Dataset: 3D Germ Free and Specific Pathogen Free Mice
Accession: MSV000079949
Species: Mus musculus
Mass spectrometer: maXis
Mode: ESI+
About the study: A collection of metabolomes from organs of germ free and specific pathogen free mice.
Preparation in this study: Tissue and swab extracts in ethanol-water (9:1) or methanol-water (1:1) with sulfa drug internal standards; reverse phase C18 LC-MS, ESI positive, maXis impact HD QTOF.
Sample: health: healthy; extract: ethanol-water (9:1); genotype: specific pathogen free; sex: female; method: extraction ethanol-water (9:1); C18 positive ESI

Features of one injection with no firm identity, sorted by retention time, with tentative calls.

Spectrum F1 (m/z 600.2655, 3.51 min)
ABUNDANT (>20%):
249.1109 [C14H17O4+]
LESS ABUNDANT (5-20%):
159.0817	187.0828	191.0295	203.0742	205.0869 [C12H13O3+]	205.1275	235.1001	250.1161	267.1216 [C14H19O5+]	281.1184 [C18H17O3+]	337.0538 [C15H13O9+]	343.2348	439.0793
Call: [M+NH4]+ of C28H38O13; a weak lead is Lyoniresinol 9'-glucoside, COc1cc(C2c3c(cc(OC)c(O)c3OC)CC(CO)C2COC2OC(CO)C(O)C(O)C2O)cc(OC)c1O or something close to it. Likely class: Lignan glycosides. (p = 0.57).
Structure candidates for C28H38O13 [M+NH4]+, most likely first: 57% Lyoniresinol 9'-glucoside, COc1cc(C2c3c(cc(OC)c(O)c3OC)CC(CO)C2COC2OC(CO)C(O)C(O)C2O)cc(OC)c1O; 11% COc1cc(C2c3c(cc(OC)c(OC)c3O)CC(COC3OC(CO)C(O)C(O)C3O)C2CO)cc(O)c1OC; 6% Lyoniresinol 9-glucoside, COc1cc(C2c3c(cc(OC)c(O)c3OC)CC(COC3OC(CO)C(O)C(O)C3O)C2CO)cc(OC)c1O; 4% 5,5'-Dimethoxylariciresinol 4-O-glucoside, COc1cc(CC2COC(c3cc(OC)c(OC4OC(CO)C(O)C(O)C4O)c(OC)c3)C2CO)cc(OC)c1O; 4% COc1cc(C2c3cc(OC)c(OC4OC(CO)C(O)C(O)C4O)c(OC)c3CC(CO)C2CO)cc(OC)c1O; 18% not listed

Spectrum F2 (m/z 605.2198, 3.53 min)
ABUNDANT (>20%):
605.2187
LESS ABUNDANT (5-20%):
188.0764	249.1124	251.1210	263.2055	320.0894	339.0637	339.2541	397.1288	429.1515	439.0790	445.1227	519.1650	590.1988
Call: Composition C28H38NaO13+; not identified further. This ion alone may not settle the call.

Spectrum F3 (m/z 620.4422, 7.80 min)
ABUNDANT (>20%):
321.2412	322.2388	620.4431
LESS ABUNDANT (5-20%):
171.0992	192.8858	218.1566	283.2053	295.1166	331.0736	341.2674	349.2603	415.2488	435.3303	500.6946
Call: No annotation.

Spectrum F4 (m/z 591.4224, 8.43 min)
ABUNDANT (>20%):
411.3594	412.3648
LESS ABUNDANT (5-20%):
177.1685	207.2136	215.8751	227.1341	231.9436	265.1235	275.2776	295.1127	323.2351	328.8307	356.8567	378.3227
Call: Composition C35H59O7+; not identified further. This scan alone may not settle the call. Much of the strong signal is not assigned to this ion.

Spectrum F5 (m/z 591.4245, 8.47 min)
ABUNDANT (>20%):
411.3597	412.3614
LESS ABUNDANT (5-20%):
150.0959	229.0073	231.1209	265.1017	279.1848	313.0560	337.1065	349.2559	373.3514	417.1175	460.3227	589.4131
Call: Composition C35H59O7+; not identified further. This scan alone may not settle the call.

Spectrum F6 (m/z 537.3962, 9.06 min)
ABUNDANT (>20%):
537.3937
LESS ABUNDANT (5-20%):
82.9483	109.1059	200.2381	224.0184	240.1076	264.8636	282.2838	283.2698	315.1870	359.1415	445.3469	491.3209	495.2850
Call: Ion formula probably C35H53O4+. This scan alone may not settle the call.

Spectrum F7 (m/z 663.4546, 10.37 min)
ABUNDANT (>20%):
495.2669 [C30H40O4P+ loss of C12H24]	496.2694	551.3278 [C34H48O4P+ loss of C8H16]	552.3328	607.3861	608.4020 [C38H57O4P+•]	663.4552 [precursor]
LESS ABUNDANT (5-20%):
267.9943	388.2478	439.2093	440.2053	497.2687	551.3813	553.3363
Call: [M+H]+ of C42H63O4P; a weak lead is Tris(2,4-di-tert-butylphenyl)phosphate, CC(C)(C)c1ccc(OP(=O)(Oc2ccc(C(C)(C)C)cc2C(C)(C)C)Oc2ccc(C(C)(C)C)cc2C(C)(C)C)c(C(C)(C)C)c1 or something close to it. Likely class: Organic phosphoric acids and derivatives. (p = 0.65).
Structure candidates for C42H63O4P [M+H]+, most likely first: 47% Tris(2,4-di-tert-butylphenyl)phosphate, CC(C)(C)c1ccc(OP(=O)(Oc2ccc(C(C)(C)C)cc2C(C)(C)C)Oc2ccc(C(C)(C)C)cc2C(C)(C)C)c(C(C)(C)C)c1; 5% tris(2,6-ditert-butylphenyl) phosphate, CC(C)(C)c1cccc(C(C)(C)C)c1OP(=O)(Oc1c(C(C)(C)C)cccc1C(C)(C)C)Oc1c(C(C)(C)C)cccc1C(C)(C)C; 48% not listed

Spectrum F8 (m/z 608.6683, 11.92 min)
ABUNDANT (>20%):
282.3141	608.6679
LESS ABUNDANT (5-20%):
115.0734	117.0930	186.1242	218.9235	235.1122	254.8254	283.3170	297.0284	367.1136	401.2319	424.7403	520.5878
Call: Ion formula probably C41H86NO+. Much of the strong signal is not assigned to this ion.

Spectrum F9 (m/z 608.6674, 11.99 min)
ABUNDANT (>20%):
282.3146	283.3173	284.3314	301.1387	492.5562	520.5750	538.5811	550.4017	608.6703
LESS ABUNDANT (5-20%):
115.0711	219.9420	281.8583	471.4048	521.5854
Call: Ion formula probably C41H86NO+. This scan alone may not settle the call. Much of the strong signal is not assigned to this ion.

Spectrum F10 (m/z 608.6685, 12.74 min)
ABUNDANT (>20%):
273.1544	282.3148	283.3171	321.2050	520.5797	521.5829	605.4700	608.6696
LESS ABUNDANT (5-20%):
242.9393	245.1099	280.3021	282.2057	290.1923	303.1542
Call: Ion formula probably C41H86NO+. Much of the strong signal is not assigned to this ion.
